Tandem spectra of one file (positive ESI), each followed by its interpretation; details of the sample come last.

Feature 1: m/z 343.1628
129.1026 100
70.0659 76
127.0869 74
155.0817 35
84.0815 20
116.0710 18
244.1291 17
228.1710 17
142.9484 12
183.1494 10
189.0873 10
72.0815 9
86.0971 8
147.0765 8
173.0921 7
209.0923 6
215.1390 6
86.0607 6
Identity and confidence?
Tentative composition C14H23N4O6+. Estimated probability 0.67. RT = 49 s.
Assigned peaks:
- m/z 70.0659 C4H8N+
- m/z 72.0815 C4H10N+
- m/z 84.0815 C5H10N+
- m/z 86.0607 C4H8NO+
- m/z 86.0971 C5H12N+
- m/z 116.0710 C5H10NO2+
- m/z 127.0869 C6H11N2O+
- m/z 129.1026 C6H13N2O+
- m/z 147.0765 C5H11N2O3+
- m/z 155.0817 C7H11N2O2+
- m/z 173.0921 C7H13N2O3+
- m/z 183.1494 C10H19N2O+
- m/z 189.0873 C7H13N2O4+
- m/z 209.0923 C10H13N2O3+
- m/z 215.1390 C10H19N2O3+
- m/z 228.1710 C11H22N3O2+
- m/z 244.1291 C10H18N3O4+

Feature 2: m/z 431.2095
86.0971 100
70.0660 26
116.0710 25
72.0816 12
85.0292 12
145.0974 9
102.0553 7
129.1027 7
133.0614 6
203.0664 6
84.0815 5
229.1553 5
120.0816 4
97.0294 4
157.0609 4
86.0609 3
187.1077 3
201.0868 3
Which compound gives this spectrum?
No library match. Formula: undetermined. Fragments with one fitting formula: 145.0974 C6H13N2O2+, 129.1027 C6H13N2O+, 116.0710 C5H10NO2+, 102.0553 C4H8NO2+, 86.0971 C5H12N+, 85.0292 C4H5O2+, 84.0815 C5H10N+, 72.0816 C4H10N+. Often a marker: 86.0971 (leucine or isoleucine immonium); isomers are possible. RT = 135 s

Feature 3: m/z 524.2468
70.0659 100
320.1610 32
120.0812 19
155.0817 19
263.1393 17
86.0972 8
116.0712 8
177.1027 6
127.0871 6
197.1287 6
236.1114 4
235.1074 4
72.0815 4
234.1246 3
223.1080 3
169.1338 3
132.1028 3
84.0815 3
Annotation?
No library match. Formula: undetermined. Fragments with one fitting formula: 155.0817 C7H11N2O2+, 127.0871 C6H11N2O+, 120.0812 C8H10N+, 116.0712 C5H10NO2+, 86.0972 C5H12N+, 70.0659 C4H8N+. Often a marker: 120.0812 (phenylalanine immonium), 70.0659 (proline immonium); isomers are possible. RT = 335 s

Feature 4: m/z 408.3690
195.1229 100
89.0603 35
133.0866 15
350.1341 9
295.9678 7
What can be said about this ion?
Ion C22H50NO5+, likely [M+NH4]+ of C22H46O5; structure open. Class: Organooxygen compounds. Estimated probability 0.84. RT = 690 s.
Assigned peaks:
- m/z 195.1229 C8H19O5+
Structure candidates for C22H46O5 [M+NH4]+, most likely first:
- 30% 2-[2-[2-(2-tetradecoxyethoxy)ethoxy]ethoxy]ethanol, CCCCCCCCCCCCCCOCCOCCOCCOCCO
- 3% CCCCCCCCCCCCC(C)OCCOCCOCCOCCO (in silico)
- 67% something else

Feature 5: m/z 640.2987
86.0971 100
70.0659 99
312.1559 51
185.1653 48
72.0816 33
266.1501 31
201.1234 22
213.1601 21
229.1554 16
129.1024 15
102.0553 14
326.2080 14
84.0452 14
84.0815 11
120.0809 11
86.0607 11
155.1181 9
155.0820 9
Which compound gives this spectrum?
Ion C25H47N5O12P+, likely [M+H]+ of C25H46N5O12P; structure open. Estimated probability 0.71. RT = 273 s.
Assigned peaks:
- m/z 70.0659 C4H8N+
- m/z 72.0816 C4H10N+
- m/z 84.0452 C4H6NO+
- m/z 84.0815 C5H10N+
- m/z 86.0607 C4H8NO+
- m/z 86.0971 C5H12N+
- m/z 102.0553 C4H8NO2+
- m/z 120.0809 C8H10N+
- m/z 129.1024 C6H13N2O+
- m/z 155.0820 C7H11N2O2+
- m/z 155.1181 C8H15N2O+
- m/z 185.1653 C10H21N2O+
- m/z 201.1234 C9H17N2O3+
- m/z 213.1601 C11H21N2O2+
- m/z 229.1554 C11H21N2O3+
- m/z 266.1501 C13H20N3O3+
- m/z 312.1559 C14H22N3O5+
- m/z 326.2080 C16H28N3O4+

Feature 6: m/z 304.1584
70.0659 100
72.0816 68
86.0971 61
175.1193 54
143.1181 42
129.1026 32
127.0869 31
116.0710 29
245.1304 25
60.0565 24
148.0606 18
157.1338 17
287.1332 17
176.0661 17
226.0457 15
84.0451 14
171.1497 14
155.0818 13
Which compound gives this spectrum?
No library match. Formula candidates: C14H26NO4S+ (score 0.60, explains 46%). Top candidate: [M+H]+ of C14H25NO4S. If C14H26NO4S+: main product ions: 148.0606 C5H10NO4+, 116.0710 C5H10NO2+, 86.0971 C5H12N+, 84.0451 C4H6NO+, 72.0816 C4H10N+, 70.0659 C4H8N+. Precursor loses NH3 to 287.1332. RT = 40 s

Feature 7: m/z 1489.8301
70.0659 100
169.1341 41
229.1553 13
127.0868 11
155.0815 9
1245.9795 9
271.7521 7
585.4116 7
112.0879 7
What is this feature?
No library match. Formula: undetermined. Fragments with one fitting formula: 169.1341 C9H17N2O+, 127.0868 C6H11N2O+, 70.0659 C4H8N+. Often a marker: 70.0659 (proline immonium); isomers are possible. RT = 415 s

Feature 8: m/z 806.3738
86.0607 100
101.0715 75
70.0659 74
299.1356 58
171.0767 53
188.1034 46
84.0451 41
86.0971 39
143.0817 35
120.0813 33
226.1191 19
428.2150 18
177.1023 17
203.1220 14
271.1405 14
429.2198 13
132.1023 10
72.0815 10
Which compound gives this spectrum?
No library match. Formula: undetermined. Fragments with one fitting formula: 171.0767 C7H11N2O3+, 143.0817 C6H11N2O2+, 132.1023 C6H14NO2+, 120.0813 C8H10N+, 101.0715 C4H9N2O+, 86.0971 C5H12N+, 86.0607 C4H8NO+, 84.0451 C4H6NO+, 72.0815 C4H10N+. Often a marker: 120.0813 (phenylalanine immonium), 86.0971 (leucine or isoleucine immonium), 84.0451 (glutamate or glutamine fragment); isomers are possible. RT = 269 s

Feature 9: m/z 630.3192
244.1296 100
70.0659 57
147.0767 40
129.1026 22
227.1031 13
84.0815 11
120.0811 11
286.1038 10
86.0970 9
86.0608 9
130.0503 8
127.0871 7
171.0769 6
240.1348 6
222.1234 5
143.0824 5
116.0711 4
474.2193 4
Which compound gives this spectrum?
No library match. Formula: undetermined. Fragments with one fitting formula: 171.0769 C7H11N2O3+, 147.0767 C5H11N2O3+, 143.0824 C6H11N2O2+, 130.0503 C5H8NO3+, 129.1026 C6H13N2O+, 127.0871 C6H11N2O+, 120.0811 C8H10N+, 86.0970 C5H12N+, 86.0608 C4H8NO+, 84.0815 C5H10N+. RT = 120 s

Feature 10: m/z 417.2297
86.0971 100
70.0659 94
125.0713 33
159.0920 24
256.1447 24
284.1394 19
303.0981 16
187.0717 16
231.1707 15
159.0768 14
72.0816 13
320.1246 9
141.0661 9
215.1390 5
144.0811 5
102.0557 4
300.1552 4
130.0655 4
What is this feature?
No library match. Formula: undetermined. Fragments with one fitting formula: 159.0920 C10H11N2+, 159.0768 C6H11N2O3+, 141.0661 C6H9N2O2+, 125.0713 C6H9N2O+, 86.0971 C5H12N+, 72.0816 C4H10N+. Often a marker: 159.0920 (tryptophan immonium), 86.0971 (leucine or isoleucine immonium); isomers are possible. RT = 129 s

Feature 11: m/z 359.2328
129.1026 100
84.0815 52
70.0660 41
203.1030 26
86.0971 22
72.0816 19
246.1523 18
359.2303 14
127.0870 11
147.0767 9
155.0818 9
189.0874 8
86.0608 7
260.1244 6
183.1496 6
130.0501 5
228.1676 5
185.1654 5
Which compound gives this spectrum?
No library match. Formula: undetermined. Fragments with one fitting formula: 155.0818 C7H11N2O2+, 147.0767 C5H11N2O3+, 130.0501 C5H8NO3+, 129.1026 C6H13N2O+, 127.0870 C6H11N2O+, 86.0971 C5H12N+, 86.0608 C4H8NO+, 84.0815 C5H10N+. Often a marker: 86.0971 (leucine or isoleucine immonium), 84.0815 (lysine or pipecolate immonium); isomers are possible. RT = 53 s

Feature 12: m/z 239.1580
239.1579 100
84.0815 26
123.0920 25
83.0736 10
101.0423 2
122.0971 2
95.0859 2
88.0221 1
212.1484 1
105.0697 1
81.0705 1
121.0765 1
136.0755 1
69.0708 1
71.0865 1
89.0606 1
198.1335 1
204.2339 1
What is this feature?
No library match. Formula candidates: C13H23N2S+ (score 0.71, explains 73%). Top candidate: [M+H]+ of C13H22N2S. If C13H23N2S+: main product ions: 123.0920 C7H11N2+, 122.0971 C8H12N+, 105.0697 C8H9+, 101.0423 C5H9S+, 95.0859 C7H11+, 88.0221 C3H6NS+, 84.0815 C5H10N+. RT = 653 s

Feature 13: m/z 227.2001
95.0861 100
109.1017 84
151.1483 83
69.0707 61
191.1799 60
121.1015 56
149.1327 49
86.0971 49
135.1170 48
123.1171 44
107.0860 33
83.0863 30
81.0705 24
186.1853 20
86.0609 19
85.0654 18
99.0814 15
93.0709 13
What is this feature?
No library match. Formula: undetermined. Precursor loses 2 H2O to 191.1799. Fragments with one fitting formula: 151.1483 C11H19+, 123.1171 C9H15+, 109.1017 C8H13+, 95.0861 C7H11+, 85.0654 C5H9O+, 83.0863 C6H11+, 81.0705 C6H9+. RT = 618 s

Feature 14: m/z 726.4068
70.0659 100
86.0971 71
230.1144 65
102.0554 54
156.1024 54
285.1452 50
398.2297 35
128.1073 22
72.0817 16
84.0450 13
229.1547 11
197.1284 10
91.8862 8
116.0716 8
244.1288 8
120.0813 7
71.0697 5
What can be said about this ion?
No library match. Formula: undetermined. Fragments with one fitting formula: 156.1024 C8H14NO2+, 128.1073 C7H14NO+, 120.0813 C8H10N+, 102.0554 C4H8NO2+, 86.0971 C5H12N+, 84.0450 C4H6NO+. Often a marker: 86.0971 (leucine or isoleucine immonium); isomers are possible. RT = 382 s

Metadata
Source: Bacteroides thetaiotaomicron
Mass spectrometer: Q Exactive
Preparation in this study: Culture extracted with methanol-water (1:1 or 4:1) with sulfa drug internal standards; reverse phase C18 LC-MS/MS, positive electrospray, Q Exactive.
Strain: VPI-5482
Extract: methanol-water 1:1
Method: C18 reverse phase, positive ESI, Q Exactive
Treatment: chemical mixture added
Time: 24 h
Study: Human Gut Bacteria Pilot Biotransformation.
